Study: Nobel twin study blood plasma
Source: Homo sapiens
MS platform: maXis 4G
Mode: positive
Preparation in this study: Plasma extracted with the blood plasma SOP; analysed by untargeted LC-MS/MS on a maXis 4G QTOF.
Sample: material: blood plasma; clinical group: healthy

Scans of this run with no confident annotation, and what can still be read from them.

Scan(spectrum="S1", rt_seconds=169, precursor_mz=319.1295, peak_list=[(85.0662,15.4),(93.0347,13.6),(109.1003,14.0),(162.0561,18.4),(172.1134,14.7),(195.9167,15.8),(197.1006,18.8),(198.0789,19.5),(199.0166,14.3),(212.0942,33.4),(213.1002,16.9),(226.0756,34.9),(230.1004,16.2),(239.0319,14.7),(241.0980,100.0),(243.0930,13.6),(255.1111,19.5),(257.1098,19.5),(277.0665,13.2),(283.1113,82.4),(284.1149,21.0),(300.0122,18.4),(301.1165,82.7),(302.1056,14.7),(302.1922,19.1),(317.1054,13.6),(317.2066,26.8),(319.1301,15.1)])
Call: Tentative composition C16H19N2O5+.

Scan(spectrum="S2", rt_seconds=171, precursor_mz=250.1816, peak_list=[(79.0557,4.0),(115.0725,4.6),(116.0618,4.0),(121.0648,44.2,"C8H9O+"),(134.9411,4.8),(135.0806,8.9,"C9H11O+"),(144.0572,5.7),(147.0359,4.8),(147.0815,34.8,"C10H11O+"),(150.0187,4.2),(159.0818,4.5),(163.0294,4.0),(173.0978,9.6),(174.1072,5.0),(184.9830,5.3),(203.1486,4.0),(215.1434,100.0,"C15H19O+ (H2O + NH3 lost)"),(216.1490,11.5),(219.0276,4.6),(232.1699,65.2,"C15H22NO+ (H2O lost)"),(233.1775,28.0,"C15H23NO+•"),(235.1336,5.7),(250.1826,23.4,"C15H24NO2+ (precursor)")])
Call: Likely N,N-Didesmethylvenlafaxine, COc1ccc(C(CN)C2(O)CCCCC2)cc1 (C15H23NO2, [M+H]+). Estimated probability 0.83.
Chance of each structure for C15H23NO2 [M+H]+: N,N-Didesmethylvenlafaxine, COc1ccc(C(CN)C2(O)CCCCC2)cc1, p=83%; none of these, p=17%

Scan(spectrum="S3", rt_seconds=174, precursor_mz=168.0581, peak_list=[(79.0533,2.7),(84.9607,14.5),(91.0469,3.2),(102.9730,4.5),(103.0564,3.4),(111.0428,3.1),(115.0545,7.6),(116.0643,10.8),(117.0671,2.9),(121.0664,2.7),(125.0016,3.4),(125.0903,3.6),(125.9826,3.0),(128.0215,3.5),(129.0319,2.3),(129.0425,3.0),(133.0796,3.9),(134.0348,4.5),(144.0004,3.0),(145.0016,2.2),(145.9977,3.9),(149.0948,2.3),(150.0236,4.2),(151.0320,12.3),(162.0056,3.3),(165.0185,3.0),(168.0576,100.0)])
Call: Losses from the precursor: NH3 to 151.0320. Small ions: 115.0545 C9H7+.

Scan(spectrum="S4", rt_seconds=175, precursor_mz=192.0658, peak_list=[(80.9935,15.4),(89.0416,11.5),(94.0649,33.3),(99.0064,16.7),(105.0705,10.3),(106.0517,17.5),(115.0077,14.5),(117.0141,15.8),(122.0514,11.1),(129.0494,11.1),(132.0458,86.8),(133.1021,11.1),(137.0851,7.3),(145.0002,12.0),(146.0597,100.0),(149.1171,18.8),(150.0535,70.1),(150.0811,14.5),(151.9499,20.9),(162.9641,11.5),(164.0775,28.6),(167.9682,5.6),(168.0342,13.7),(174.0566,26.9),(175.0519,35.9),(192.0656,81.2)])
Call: C10H10NO3+; most likely C10H9NO3 as [M+H]+. No structure assigned.

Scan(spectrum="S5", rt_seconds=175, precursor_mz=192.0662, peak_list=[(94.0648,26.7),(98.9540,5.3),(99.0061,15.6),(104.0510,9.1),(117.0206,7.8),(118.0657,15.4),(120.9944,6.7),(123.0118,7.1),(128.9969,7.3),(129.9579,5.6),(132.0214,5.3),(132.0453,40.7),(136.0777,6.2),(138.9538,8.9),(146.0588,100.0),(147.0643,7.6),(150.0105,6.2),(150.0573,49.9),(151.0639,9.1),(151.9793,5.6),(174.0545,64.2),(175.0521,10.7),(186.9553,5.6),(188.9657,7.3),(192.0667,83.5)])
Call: The ion is C10H10NO3+. This scan alone may not settle the call.

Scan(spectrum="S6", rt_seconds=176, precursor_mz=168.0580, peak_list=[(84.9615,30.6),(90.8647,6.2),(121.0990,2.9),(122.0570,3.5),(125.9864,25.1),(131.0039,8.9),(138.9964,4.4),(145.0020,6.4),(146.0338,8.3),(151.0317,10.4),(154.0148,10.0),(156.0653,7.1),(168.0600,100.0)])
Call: Losses from the precursor: NH3 to 151.0317.

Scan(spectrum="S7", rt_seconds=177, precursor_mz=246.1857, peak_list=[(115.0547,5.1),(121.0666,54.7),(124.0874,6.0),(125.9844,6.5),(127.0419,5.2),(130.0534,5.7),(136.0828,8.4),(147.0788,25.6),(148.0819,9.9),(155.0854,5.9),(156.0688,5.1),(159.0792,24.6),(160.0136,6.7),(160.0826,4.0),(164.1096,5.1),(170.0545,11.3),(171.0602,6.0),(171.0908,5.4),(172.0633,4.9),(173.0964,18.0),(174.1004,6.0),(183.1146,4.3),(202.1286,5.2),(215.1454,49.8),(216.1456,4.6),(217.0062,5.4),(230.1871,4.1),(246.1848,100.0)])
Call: Tentative composition C16H24NO+.

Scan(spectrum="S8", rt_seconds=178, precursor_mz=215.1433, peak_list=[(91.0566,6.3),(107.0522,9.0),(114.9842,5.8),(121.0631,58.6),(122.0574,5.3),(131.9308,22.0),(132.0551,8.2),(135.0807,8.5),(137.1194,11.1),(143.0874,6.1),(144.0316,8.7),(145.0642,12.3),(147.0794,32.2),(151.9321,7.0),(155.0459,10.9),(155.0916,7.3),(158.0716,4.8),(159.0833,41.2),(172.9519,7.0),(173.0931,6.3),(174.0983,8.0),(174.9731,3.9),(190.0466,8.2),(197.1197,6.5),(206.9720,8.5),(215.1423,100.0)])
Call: Tentative composition C15H19O+. This scan alone may not settle the call.
